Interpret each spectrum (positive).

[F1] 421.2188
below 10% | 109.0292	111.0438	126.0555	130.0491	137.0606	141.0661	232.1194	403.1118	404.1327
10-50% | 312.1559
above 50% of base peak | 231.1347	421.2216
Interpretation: Fragments with one fitting formula: 141.0661 C6H9N2O2+, 126.0555 C6H8NO2+, 109.0292 C6H5O2+. Elutes at 64 s.

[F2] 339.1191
below 10% | 124.0758 [C7H10NO+]	206.0824	248.0925 [C13H14NO4+ (loss of C2H5NO3)]	259.1073 [C14H15N2O3+ (loss of CH4O4)]	261.0873 [C13H13N2O4+ (loss of C2H6O3)]	276.0877 [C14H14NO5+ (loss of CH5NO2)]	293.1511	303.1292	321.0724	322.1345
10-50% | 275.1017 [C14H15N2O4+ (loss of CH2O2 + H2O)]	277.1192 [C14H17N2O4+ (loss of CH2O3)]	293.1141 [C14H17N2O5+ (loss of CH2O2)]	303.0972 [C15H15N2O5+ (loss of 2 H2O)]	321.1086 [C15H17N2O6+ (loss of H2O)]	321.1468	322.0924 [C15H16NO7+ (loss of NH3)]
above 50% of base peak | 339.1194 [precursor]
Interpretation: C15H19N2O7+; most likely C15H18N2O7 as [M+H]+. No structure assigned. (p = 0.85). Elutes at 71 s.

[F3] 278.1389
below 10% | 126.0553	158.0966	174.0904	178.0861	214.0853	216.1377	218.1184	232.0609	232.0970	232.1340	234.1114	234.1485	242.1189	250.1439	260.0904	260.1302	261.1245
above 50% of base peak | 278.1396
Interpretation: Ion formula C15H20NO4+; adduct and structure open. Elutes at 67 s.

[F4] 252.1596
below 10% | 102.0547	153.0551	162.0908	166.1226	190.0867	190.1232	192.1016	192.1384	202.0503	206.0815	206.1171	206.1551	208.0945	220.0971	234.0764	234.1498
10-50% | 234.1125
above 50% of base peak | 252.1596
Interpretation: Best ion formula, uncertain: C14H22NO3+. Elutes at 75 s.

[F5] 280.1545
below 10% | 86.0603 [C4H8NO+]	98.0601 [C5H8NO+]	115.0325	118.0499 [C4H8NO3+]	126.0551 [C6H8NO2+]	176.0924 [C7H14NO4+]	194.1022	216.1024 [C13H14NO2+ (loss of C2H8O2)]	218.1186 [C13H16NO2+ (loss of C2H6O2)]	220.1333 [C13H18NO2+ (loss of C2H4O2)]	221.0923	234.1133 [C13H16NO3+ (loss of C2H6O)]	235.1072	244.0969	248.1117	262.0692	262.1052
above 50% of base peak | 280.1555 [precursor]
Interpretation: Best ion formula, uncertain: C15H22NO4+. (p = 0.88). Elutes at 62 s.

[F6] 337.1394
below 10% | 150.0557 [C8H8NO2+]	152.0703 [C8H10NO2+]	180.1013 [C10H14NO2+]	219.1133 [C12H15N2O2+]	263.1026 [C13H15N2O4+ (loss of C3H6O2)]	273.1231 [C15H17N2O3+ (loss of CH2O2 + H2O)]	277.1153	291.0967 [C14H15N2O5+ (loss of C2H6O)]	291.1344 [C15H19N2O4+ (loss of CH2O2)]	292.1258	293.1118	293.1510 [C15H21N2O4+ (loss of CO2)]	301.1178 [C16H17N2O4+ (loss of 2 H2O)]	319.0919	319.1669	320.1204
10-50% | 319.1287 [C16H19N2O5+ (loss of H2O)]
above 50% of base peak | 337.1410 [precursor]
Interpretation: Best ion formula, uncertain: C16H21N2O6+. (p = 0.73). Elutes at 74 s.

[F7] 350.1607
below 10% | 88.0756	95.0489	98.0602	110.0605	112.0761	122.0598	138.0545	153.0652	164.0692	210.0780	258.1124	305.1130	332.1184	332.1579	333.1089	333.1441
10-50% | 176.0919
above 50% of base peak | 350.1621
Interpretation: Formula candidates: C10H30N3O6P2+ (66% of fragment height). Elutes at 70 s.

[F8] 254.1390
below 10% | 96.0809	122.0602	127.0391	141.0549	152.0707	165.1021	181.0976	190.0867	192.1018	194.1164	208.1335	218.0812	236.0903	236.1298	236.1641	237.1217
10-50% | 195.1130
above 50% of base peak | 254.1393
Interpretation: Best ion formula, uncertain: C13H20NO4+. Elutes at 67 s.

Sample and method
Source given for the study: environmental samples
Acquired on: Q Exactive
Method: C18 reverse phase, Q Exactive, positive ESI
Extract: solid phase extraction (PPL), methanol
Material: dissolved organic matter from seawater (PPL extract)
Study: Lab ETNP 2017 and 2018
